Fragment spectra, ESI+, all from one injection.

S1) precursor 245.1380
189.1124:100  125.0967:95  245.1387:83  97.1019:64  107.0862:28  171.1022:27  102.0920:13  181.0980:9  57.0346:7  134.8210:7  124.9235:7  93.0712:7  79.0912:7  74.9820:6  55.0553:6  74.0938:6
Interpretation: Small ions: 107.0862 C8H11+, 102.0920 C5H12NO+, 97.1019 C7H13+, 93.0712 C7H9+, 57.0346 C3H5O+, 55.0553 C4H7+. Retention time: 2.4 min.

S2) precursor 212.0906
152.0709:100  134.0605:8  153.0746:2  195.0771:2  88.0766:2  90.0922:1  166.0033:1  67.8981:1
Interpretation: Unknown. Retention time: 2.8 min.

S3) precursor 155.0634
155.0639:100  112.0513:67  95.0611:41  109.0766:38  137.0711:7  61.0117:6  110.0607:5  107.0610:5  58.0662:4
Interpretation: Small ions: 109.0766 C6H9N2+, 107.0610 C6H7N2+, 95.0611 C5H7N2+. Retention time: 3.1 min.

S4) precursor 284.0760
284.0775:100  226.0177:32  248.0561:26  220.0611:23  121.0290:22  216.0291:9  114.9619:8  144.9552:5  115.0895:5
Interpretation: No confident match or formula. Retention time: 5.2 min.

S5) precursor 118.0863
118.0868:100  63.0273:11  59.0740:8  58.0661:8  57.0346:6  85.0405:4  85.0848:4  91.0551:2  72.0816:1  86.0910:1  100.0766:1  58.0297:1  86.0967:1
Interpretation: Small ions: 100.0766 C5H10NO+, 72.0816 C4H10N+, 58.0661 C3H8N+, 58.0297 C2H4NO+, 57.0346 C3H5O+. Retention time: 6.7 min.

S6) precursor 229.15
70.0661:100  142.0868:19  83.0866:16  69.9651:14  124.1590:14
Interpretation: Small ions: 70.0661 C4H8N+. Retention time: 7.3 min.

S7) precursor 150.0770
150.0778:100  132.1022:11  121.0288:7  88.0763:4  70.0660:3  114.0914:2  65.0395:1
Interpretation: Small ions: 88.0763 C4H10NO+, 70.0660 C4H8N+. Retention time: 7.4 min.

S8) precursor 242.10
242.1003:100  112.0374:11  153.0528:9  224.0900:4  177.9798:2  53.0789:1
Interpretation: No annotation. Retention time: 7.5 min.

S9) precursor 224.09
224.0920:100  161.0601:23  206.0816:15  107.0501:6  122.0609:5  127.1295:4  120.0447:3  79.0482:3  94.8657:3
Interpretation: Unknown. Retention time: 8.3 min.

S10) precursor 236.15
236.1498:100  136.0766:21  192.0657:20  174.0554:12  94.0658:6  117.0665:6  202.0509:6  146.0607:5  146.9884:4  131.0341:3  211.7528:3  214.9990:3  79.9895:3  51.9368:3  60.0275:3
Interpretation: No annotation. Retention time: 8.3 min.

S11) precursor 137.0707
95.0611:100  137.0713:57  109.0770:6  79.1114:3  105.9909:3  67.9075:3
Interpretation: Small ions: 109.0770 C6H9N2+, 95.0611 C5H7N2+. Retention time: 8.8 min.

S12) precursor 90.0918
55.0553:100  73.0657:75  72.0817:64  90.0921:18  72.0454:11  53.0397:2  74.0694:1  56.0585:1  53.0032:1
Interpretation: Small ions: 73.0657 C4H9O+, 72.0817 C4H10N+. Retention time: 9.5 min.

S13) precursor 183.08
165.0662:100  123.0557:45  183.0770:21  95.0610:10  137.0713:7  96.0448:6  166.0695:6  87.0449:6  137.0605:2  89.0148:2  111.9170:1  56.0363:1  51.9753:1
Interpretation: No annotation. Retention time: 10.6 min.

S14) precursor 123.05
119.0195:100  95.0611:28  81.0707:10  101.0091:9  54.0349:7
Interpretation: Unassigned. Retention time: 10.8 min.

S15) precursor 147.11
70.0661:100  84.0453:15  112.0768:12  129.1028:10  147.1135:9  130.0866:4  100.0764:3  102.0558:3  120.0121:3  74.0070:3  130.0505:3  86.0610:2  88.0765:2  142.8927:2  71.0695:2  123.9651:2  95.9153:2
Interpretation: Unknown. Retention time: 11.2 min.

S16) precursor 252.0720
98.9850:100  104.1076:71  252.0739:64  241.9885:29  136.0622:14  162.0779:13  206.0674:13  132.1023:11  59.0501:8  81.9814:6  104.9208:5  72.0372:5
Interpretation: Small ions: 59.0501 C3H7O+. Retention time: 14.5 min.

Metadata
Source: Burkholderia_sp
Mass spectrometer: Q Exactive
Preparation in this study: Spent medium analysed by LC-MS/MS on a Q Exactive in positive mode.
Material: spent medium
Treatment: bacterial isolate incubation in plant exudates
Strain: URHA0054
Method: Q Exactive, positive mode, LC-MS/MS
Study: Avena isolates exudates uptake
Keywords: Avena, isolates, exudates, uptake
